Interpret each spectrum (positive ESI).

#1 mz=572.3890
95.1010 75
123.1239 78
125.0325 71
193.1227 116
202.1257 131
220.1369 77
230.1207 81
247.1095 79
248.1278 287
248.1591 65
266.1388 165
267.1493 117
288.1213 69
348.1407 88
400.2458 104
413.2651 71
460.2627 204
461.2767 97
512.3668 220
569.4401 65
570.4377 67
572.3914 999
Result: Mass differences fit C2H4O2 to 512.3668. Formula candidates: C29H54N3O8+ (score 0.09, explains 70%). Retention time: 599 s.

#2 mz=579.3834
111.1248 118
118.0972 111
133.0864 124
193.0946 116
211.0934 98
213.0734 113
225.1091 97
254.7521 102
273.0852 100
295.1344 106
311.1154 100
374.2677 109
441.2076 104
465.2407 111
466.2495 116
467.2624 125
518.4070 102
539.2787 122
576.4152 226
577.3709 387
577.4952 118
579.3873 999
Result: Fragments with one fitting formula: 133.0864 C6H13O3+, 118.0972 C4H12N3O+. Often a marker: 133.0864 (polyethylene glycol unit); isomers are possible. Retention time: 602 s.

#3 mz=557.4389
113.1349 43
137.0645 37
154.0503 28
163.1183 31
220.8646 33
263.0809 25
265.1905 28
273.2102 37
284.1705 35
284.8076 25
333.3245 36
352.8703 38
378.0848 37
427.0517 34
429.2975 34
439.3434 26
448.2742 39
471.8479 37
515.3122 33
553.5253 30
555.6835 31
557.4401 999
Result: Ion formula probably C30H62NaO7+. This ion alone may not settle the call. Retention time: 610 s.

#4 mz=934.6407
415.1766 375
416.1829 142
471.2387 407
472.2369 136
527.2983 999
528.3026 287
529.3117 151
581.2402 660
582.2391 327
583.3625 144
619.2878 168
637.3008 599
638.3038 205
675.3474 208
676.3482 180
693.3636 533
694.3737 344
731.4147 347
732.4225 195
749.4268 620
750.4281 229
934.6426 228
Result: [M+NH4]+ of C56H84O10; best candidate, uncertain: CC(C)(C)c1cc(CCC(=O)OCC(CO)(COC(=O)CCc2cc(C(C)(C)C)c(O)c(C(C)(C)C)c2)COC(=O)CCc2cc(C(C)(C)C)c(O)c(C(C)(C)C)c2)cc(C(C)(C)C)c1O. Estimated probability 0.53. Retention time: 613 s.
Fragment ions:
415.1766 C23H27O7+
471.2387 C27H35O7+
472.2369 C34H32O2+•
527.2983 C31H43O7+
581.2402 C32H37O10+
583.3625 C35H51O7+
637.3008 C36H45O10+
693.3636 C40H53O10+
694.3737 C40H54O10+•
732.4225 C44H60O9+•
749.4268 C44H61O10+ loss of C12H27N
934.6426 C56H88NO10+ precursor

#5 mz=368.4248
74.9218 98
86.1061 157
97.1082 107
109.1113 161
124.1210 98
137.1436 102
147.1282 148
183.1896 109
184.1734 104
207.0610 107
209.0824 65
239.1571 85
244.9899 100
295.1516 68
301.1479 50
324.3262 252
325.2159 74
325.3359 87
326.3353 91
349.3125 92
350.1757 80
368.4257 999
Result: Ion formula probably C25H54N+. A better scan would help confirm this. Some main peaks are unassigned, so the spectrum may be mixed. Retention time: 616 s.

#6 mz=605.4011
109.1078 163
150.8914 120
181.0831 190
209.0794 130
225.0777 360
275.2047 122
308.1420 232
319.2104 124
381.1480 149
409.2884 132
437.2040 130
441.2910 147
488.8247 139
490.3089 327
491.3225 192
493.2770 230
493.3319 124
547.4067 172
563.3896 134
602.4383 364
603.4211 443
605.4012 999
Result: Mass differences fit C2H2O to 563.3896. Retention time: 624 s.

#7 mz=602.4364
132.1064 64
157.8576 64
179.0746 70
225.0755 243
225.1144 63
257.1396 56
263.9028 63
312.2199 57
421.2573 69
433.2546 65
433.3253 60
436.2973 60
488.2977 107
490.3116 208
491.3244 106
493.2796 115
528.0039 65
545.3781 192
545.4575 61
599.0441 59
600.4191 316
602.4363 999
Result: Ion formula probably C34H61NNaO6+. A better scan would help confirm this. Retention time: 625 s.

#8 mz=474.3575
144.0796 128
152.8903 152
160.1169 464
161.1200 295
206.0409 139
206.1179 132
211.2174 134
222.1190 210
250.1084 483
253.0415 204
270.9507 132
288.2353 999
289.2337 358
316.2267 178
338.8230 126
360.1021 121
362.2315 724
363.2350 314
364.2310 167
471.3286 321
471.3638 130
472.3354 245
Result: Ion formula probably C29H48NO4+. Some main peaks are unassigned, so the spectrum may be mixed. Retention time: 628 s.

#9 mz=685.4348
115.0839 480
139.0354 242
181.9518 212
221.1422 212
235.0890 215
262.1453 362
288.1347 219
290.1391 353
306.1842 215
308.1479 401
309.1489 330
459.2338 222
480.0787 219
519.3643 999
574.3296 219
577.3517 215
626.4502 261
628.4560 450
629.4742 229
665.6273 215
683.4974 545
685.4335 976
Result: Ion formula C42H63NaO4P+; adduct and structure open. This ion alone may not settle the call. Retention time: 630 s.

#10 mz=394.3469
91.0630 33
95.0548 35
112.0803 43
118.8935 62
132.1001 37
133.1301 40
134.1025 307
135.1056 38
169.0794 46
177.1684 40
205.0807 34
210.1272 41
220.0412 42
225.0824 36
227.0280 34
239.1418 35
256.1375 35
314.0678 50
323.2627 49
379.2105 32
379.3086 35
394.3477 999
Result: Ion formula probably C28H44N+. A better scan would help confirm this. Retention time: 641 s.

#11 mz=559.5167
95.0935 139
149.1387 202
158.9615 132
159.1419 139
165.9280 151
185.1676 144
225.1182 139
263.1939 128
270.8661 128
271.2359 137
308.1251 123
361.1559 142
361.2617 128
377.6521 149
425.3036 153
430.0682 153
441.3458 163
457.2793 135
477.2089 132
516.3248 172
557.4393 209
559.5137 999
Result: Ion formula probably C34H68N2NaO2+. This ion alone may not settle the call. Some main peaks are unassigned, so the spectrum may be mixed. Retention time: 641 s.

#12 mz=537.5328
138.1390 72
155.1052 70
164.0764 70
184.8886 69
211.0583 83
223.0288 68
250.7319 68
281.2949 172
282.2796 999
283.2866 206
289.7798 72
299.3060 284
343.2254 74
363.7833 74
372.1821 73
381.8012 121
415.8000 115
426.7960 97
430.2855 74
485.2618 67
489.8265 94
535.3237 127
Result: Ion formula probably C34H69N2O2+. Estimated probability 0.58. Retention time: 645 s.
Candidates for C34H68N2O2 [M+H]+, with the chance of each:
N-[2-(hexadecanoylamino)ethyl]hexadecanamide, CCCCCCCCCCCCCCCC(=O)NCCNC(=O)CCCCCCCCCCCCCCC, p=0.28
not listed, p=0.72
Fragment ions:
281.2949 C18H37N2+
282.2796 C18H36NO+
299.3060 C18H39N2O+

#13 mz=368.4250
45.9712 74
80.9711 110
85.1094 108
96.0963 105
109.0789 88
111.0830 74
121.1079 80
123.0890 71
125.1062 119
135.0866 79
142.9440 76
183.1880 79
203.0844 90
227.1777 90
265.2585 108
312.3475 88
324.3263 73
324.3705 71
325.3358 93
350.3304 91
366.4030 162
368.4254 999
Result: Ion formula probably C25H54N+. A better scan would help confirm this. Retention time: 651 s.

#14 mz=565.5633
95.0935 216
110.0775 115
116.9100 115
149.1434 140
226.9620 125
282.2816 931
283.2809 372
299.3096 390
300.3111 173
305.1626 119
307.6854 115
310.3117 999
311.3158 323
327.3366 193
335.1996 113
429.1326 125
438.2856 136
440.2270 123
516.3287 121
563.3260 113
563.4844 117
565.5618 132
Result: Ion formula C36H73N2O2+; adduct and structure open. A better scan would help confirm this. Retention time: 654 s.

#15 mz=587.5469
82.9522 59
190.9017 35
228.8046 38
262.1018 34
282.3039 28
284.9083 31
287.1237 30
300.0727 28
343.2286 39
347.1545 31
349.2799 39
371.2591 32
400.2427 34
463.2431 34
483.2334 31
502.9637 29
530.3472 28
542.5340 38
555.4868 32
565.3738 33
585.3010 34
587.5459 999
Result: Ion formula probably C36H72N2NaO2+. This ion alone may not settle the call. Retention time: 656 s.

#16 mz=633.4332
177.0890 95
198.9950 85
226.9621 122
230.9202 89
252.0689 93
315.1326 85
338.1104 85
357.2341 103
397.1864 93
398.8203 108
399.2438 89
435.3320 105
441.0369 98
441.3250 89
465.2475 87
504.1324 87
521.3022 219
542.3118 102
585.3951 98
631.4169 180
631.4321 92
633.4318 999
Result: Ion formula probably C35H62NaO8+. A better scan would help confirm this. Retention time: 656 s.

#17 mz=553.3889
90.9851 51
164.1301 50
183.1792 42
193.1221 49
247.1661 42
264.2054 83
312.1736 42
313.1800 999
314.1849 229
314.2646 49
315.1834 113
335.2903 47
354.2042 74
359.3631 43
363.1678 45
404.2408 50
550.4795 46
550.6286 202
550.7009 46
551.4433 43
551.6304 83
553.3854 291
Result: [M+Na]+ of C33H54O5; a weak lead is vitamin e succinate, Cc1c(C)c2c(c(C)c1OC(=O)CCC(=O)O)CCC(C)(CCCC(C)CCCC(C)CCCC(C)C)O2 or something close to it. A better scan would help confirm this. Estimated probability 0.55. Retention time: 663 s.
Candidates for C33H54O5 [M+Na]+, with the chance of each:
vitamin e succinate, Cc1c(C)c2c(c(C)c1OC(=O)CCC(=O)O)CCC(C)(CCCC(C)CCCC(C)CCCC(C)C)O2, p=0.55
not listed, p=0.45
Fragment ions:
193.1221 C12H17O2+
247.1661 C14H24NaO2+
313.1800 C20H25O3+
335.2903 C20H40NaO2+
553.3854 C33H54NaO5+ precursor

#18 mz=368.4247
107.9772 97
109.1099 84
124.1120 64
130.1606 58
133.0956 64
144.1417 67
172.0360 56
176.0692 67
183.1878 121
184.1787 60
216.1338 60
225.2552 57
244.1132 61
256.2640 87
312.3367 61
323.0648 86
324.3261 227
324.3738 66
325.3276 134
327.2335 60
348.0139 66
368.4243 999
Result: Ion formula probably C25H54N+. Retention time: 673 s.

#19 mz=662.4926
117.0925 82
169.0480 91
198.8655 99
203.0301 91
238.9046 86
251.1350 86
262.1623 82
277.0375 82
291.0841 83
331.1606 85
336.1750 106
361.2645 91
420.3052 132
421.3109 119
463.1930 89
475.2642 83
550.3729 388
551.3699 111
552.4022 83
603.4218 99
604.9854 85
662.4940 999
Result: Mass differences fit C3H9N to 603.4218. Retention time: 675 s.

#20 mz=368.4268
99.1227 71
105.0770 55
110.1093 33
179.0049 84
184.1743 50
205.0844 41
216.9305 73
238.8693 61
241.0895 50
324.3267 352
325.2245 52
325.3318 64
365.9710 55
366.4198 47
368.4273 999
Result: Ion formula probably C25H54N+. A better scan would help confirm this. Retention time: 715 s.

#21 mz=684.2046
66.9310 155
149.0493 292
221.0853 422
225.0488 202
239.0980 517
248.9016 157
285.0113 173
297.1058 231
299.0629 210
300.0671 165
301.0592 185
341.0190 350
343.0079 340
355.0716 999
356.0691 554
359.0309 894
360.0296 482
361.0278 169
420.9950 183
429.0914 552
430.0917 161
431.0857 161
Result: Reads as siloxane background ion. A better scan would help confirm this. Estimated probability 0.93. Retention time: 726 s.

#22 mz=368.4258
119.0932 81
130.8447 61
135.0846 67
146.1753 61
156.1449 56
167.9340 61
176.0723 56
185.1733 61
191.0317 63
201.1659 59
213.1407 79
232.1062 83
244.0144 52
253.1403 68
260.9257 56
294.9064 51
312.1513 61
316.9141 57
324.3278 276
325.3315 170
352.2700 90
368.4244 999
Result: Ion formula probably C25H54N+. A better scan would help confirm this. Retention time: 749 s.

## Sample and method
Organism: Mus musculus
Mass spectrometer: maXis
Study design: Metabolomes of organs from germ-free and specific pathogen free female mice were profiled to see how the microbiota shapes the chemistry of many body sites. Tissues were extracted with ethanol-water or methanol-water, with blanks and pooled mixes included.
Genotype: germ free
Method: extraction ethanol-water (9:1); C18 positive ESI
Health: healthy
Extract: ethanol-water (9:1)
Sex: female
Dataset: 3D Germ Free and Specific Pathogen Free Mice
Tags: mouse
